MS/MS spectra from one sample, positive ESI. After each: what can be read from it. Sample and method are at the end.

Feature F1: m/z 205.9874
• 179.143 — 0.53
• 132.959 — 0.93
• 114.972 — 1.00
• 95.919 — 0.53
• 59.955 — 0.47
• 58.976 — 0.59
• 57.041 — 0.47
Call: Reads as inorganic or metal-containing ion. Retention time: 827 s.

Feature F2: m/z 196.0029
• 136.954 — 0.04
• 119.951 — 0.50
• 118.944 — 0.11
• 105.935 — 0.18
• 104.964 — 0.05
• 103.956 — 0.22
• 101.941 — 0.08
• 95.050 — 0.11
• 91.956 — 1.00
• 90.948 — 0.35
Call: Reads as inorganic or metal-containing ion. Retention time: 766 s.

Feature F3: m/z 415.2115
• 385.048 — 0.16
• 380.353 — 0.15
• 313.208 — 0.52
• 129.135 — 0.14
• 119.086 — 1.00 (C9H11+)
Call: Ion formula probably C24H31O6+. Retention time: 755 s.
Structure candidates for C24H32O7 [M+H-H2O]+, most likely first: Schizandrin, COc1cc2c(c(OC)c1OC)-c1c(cc(OC)c(OC)c1OC)CC(C)(O)C(C)C2, p=0.30; something else, p=0.70

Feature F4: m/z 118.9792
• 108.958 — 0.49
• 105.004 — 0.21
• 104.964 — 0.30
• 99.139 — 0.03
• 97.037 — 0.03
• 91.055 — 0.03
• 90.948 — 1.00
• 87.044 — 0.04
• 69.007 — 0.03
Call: Reads as inorganic or metal-containing ion. Retention time: 773 s.

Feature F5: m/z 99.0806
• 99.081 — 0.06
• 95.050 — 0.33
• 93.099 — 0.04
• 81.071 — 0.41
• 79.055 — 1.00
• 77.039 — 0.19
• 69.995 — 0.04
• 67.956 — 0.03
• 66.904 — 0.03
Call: Likely formula C6H10O ([M+H]+, ion C6H11O+). Retention time: 823 s.

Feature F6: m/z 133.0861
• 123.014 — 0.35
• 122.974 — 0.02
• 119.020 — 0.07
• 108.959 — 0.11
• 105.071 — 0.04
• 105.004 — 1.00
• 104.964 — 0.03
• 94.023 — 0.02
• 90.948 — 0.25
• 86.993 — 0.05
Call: Ion formula probably C6H13O3+. Much of the strong signal is not assigned to this ion. Retention time: 801 s.

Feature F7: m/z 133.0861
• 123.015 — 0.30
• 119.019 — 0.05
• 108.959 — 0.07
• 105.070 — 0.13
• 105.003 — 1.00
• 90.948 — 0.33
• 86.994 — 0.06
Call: Ion formula probably C6H13O3+. Much of the strong signal is not assigned to this ion. Retention time: 840 s.

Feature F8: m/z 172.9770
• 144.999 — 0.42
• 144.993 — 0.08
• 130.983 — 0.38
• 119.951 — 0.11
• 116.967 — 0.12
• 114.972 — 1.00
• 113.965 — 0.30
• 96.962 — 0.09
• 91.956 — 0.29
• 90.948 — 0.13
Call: Reads as inorganic or metal-containing ion. Retention time: 818 s.

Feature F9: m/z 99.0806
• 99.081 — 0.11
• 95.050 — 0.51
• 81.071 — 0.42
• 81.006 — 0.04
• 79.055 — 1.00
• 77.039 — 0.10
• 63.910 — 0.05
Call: Likely formula C6H10O ([M+H]+, ion C6H11O+). Retention time: 751 s.

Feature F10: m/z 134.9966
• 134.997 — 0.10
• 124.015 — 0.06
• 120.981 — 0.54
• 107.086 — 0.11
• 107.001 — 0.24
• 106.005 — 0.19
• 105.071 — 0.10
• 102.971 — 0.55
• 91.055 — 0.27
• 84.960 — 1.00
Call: Reads as inorganic or metal-containing ion. Retention time: 768 s.

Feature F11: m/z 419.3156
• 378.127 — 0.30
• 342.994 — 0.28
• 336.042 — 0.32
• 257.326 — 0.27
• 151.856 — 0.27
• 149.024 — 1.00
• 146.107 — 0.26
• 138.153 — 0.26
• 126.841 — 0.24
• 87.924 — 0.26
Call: Ion formula probably C26H43O4+. Much of the strong signal is not assigned to this ion. Retention time: 776 s.

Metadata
Mass spectrometer: Thermo Fusion
Run type: standard
Material: metabolite standards
Study: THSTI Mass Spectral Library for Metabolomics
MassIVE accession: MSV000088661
